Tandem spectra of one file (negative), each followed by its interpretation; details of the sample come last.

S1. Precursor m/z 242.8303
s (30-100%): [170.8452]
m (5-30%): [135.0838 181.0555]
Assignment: Ion formula probably C3HBr2O3-. This scan alone may not settle the call. (p = 0.70). RT = 31 s.
Annotated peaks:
170.8452 CHBr2-
Candidates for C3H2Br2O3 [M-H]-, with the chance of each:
3,3-dibromo-2-oxopropanoic acid, O=C(O)C(=O)C(Br)Br 0.18
other 0.82

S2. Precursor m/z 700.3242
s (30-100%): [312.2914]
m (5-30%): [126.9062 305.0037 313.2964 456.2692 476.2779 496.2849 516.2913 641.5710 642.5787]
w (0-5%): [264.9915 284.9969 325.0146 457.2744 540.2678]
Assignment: No annotation. RT = 573 s

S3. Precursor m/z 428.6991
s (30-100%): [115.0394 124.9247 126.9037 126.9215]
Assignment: Reads as inorganic or metal-containing ion. (p = 0.80). RT = 397 s

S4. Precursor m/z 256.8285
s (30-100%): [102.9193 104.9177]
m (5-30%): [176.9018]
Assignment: Reads as inorganic or metal-containing ion. This scan alone may not settle the call. (p = 0.78). RT = 29 s

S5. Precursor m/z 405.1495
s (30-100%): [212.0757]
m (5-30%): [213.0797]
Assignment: Tentative formulas, best first: C20H25N2O5S- (score 0.66, explains 88%). Top candidate: [M-H]- of C20H26N2O5S. RT = 399 s

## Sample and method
Species: Asparagopsis taxiformis
Mass spectrometer: Bruker timsTOF
Sampling year: 2023
Material: gametophyte thalli
Time: Winter
This injection: month: 2; sample source: sample; temp: 17
Dataset: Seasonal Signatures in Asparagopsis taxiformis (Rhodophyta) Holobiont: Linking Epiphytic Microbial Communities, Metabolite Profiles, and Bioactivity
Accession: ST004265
